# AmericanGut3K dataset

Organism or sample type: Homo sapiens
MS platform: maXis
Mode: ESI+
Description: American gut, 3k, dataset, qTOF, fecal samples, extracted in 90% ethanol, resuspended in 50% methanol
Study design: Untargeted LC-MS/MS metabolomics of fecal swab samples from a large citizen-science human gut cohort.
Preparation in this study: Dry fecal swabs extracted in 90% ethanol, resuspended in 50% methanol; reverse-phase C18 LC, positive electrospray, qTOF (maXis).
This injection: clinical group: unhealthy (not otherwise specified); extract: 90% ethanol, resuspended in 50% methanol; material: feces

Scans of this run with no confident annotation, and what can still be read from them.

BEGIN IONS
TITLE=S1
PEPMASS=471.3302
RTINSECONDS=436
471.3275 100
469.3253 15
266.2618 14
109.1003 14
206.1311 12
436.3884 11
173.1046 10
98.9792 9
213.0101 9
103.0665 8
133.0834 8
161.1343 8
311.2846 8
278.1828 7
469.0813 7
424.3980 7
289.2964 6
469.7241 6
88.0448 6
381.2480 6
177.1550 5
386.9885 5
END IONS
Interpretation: Tentative composition C24H48NaO7+. This ion alone may not settle the call.

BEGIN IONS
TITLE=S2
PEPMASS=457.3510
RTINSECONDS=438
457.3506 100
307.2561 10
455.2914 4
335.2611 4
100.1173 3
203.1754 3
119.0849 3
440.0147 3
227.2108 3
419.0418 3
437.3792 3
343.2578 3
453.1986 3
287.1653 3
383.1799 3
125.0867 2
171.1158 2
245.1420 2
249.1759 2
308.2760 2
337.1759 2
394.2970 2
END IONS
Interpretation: Tentative composition C26H49O6+. A better scan would help confirm this.

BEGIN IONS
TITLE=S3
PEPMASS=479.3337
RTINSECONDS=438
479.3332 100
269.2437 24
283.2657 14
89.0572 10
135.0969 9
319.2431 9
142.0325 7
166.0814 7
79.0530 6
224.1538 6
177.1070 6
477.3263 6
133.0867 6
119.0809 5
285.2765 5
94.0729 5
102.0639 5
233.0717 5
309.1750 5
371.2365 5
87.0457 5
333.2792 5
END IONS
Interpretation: Tentative composition C28H47O6+. A better scan would help confirm this.

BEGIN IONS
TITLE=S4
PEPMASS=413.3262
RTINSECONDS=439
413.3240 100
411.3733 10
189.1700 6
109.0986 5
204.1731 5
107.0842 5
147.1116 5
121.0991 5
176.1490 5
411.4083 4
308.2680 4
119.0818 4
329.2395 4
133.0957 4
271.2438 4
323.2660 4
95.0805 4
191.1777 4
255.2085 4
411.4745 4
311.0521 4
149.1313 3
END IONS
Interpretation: By mass alone: 149.1313 C11H17+, 147.1116 C6H15N2O2+. No confident formula. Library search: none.

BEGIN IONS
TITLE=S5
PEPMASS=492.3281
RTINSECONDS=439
283.2617 100 C18H35O2+
171.1381 43 C10H19O2+
89.0581 22
284.2625 21
133.0833 19
490.3852 13
177.1138 8
359.2825 6
188.1019 5
221.1367 5
357.2523 5
239.2354 4 C16H31O+
166.0880 4
END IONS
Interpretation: Tentative composition C28H46NO6+. A better scan would help confirm this. (p = 0.72)

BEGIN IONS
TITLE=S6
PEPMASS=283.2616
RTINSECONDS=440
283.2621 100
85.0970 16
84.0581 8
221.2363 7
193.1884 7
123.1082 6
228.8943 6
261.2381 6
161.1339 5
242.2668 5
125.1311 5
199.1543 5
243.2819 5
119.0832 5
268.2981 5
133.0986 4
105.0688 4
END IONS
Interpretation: Tentative composition C18H35O2+. A better scan would help confirm this.

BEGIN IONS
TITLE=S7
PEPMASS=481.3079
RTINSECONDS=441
481.3064 100 precursor
283.2627 87 C18H35O2+ (loss of C11H11KO)
284.2646 16
133.0844 16
89.0574 15
177.1097 10
239.2344 5
END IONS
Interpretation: Tentative composition C29H46KO3+. This ion alone may not settle the call. (p = 0.50)

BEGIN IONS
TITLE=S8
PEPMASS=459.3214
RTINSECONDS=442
283.2617 100 C18H35O2+ (loss of C9H8N2O2)
133.0838 28
284.2649 22
89.0573 16
177.1098 10
239.2361 6 C16H31O+
87.0416 6
80.0522 4
END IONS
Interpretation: Tentative composition C27H43N2O4+. A better scan would help confirm this. (p = 0.71)

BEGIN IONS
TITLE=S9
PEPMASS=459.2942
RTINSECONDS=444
283.2629 100 C18H35O2+ (loss of C6H8O6)
459.2932 77 precursor
89.0572 27
133.0825 21
177.1096 13
284.2659 12
456.7888 6
95.0871 4
221.1352 4
END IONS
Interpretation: Tentative composition C24H43O8+. A better scan would help confirm this. (p = 0.80)

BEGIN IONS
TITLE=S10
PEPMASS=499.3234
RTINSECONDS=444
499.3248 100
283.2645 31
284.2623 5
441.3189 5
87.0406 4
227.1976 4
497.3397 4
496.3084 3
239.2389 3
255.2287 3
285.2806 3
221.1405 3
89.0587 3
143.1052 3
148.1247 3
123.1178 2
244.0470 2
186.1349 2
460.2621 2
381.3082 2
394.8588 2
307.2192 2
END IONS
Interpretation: By mass alone: 89.0587 C4H9O2+. No confident formula. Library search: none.

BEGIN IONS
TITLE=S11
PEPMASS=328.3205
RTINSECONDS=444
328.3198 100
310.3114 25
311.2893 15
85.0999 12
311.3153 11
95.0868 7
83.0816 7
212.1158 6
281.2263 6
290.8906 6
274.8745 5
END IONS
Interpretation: Composition C20H42NO2+; not identified further. A better scan would help confirm this.

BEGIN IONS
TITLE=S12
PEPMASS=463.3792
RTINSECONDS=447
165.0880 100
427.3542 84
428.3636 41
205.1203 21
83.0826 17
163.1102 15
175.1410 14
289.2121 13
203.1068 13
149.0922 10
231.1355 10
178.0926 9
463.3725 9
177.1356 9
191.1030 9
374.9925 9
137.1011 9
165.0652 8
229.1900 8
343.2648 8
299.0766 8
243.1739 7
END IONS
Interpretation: Composition C29H51O4+; not identified further. A better scan would help confirm this.

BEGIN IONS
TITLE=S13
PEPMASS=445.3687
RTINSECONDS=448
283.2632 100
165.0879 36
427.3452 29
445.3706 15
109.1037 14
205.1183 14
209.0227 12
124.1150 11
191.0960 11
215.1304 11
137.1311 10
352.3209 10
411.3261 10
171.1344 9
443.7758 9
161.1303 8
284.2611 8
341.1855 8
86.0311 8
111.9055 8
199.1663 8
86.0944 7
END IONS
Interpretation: Tentative composition C29H49O3+. A better scan would help confirm this.

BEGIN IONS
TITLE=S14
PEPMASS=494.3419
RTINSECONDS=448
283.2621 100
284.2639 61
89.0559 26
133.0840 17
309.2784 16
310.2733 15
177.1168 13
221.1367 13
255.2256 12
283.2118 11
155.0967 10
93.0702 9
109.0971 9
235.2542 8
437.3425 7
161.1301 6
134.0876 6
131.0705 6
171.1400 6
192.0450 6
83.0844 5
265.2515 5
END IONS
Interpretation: By mass alone: 131.0705 C6H11O3+, 93.0702 C7H9+, 83.0844 C6H11+. No confident formula. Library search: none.

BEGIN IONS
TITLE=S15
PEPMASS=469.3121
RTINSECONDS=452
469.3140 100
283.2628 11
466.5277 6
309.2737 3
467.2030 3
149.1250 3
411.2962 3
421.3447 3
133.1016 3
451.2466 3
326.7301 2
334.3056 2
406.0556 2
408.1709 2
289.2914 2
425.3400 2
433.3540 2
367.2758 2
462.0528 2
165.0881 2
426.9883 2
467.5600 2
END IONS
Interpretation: Tentative composition C24H46NaO7+. This ion alone may not settle the call.

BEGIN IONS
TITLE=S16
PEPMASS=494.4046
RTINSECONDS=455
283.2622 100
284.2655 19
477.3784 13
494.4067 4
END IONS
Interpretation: Composition C26H56NO7+; not identified further. Much of the strong signal is not assigned to this ion.

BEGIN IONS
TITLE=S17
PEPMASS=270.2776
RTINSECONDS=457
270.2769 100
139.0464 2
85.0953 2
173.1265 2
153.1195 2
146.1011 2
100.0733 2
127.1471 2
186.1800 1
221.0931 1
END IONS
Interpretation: Tentative composition C17H36NO+. A better scan would help confirm this.

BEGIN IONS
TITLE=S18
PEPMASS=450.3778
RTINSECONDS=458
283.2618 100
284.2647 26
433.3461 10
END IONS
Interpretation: Composition C24H52NO6+; not identified further. Much of the strong signal is not assigned to this ion.

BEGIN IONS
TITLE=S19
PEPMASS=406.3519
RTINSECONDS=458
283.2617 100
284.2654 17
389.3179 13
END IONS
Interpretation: Tentative composition C22H48NO5+. A better scan would help confirm this. Much of the strong signal is not assigned to this ion.

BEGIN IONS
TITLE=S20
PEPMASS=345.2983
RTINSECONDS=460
283.2617 100 C18H35O2+ (loss of C2H6O2)
284.2574 18
285.2668 14
89.0617 11
239.2432 10
135.1123 9
257.2483 7 C16H33O2+ (loss of C4H8O2)
85.0980 6
173.0547 6
145.1041 6
111.0775 5
151.1394 5
END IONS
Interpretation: Tentatively 2-(2-hydroxyethoxy)ethyl hexadecanoate, CCCCCCCCCCCCCCCC(=O)OCCOCCO or a related isomer (C20H40O4, [M+H]+). A better scan would help confirm this. (p = 0.66).
Possible structures for C20H40O4 [M+H]+ (probability): 0.66 2-(2-hydroxyethoxy)ethyl hexadecanoate, CCCCCCCCCCCCCCCC(=O)OCCOCCO; 0.34 something else

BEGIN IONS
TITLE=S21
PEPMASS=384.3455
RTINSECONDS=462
338.3401 100 C22H44NO+ (loss of CH2O2)
339.3368 22
149.1331 9 C11H17+
141.1237 8
283.2614 8 C18H35O2+ (loss of C5H11NO)
296.2813 7
191.1793 7 C14H23+ (loss of C9H23NO3)
340.3443 7
85.0995 7
123.1190 6
268.2720 6
338.1447 6
365.3538 6
111.0802 6 C7H11O+
139.1117 6 C9H15O+
168.1361 6
313.2930 6
114.0900 6
192.1823 6
303.2953 6
365.3138 6
93.0661 5
END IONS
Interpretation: Tentative composition C23H46NO3+. (p = 0.80)

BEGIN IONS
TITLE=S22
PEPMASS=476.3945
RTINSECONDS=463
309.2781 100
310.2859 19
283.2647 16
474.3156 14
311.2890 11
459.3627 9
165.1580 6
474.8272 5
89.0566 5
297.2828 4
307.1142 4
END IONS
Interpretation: Composition C26H54NO6+; not identified further. Much of the strong signal is not assigned to this ion.
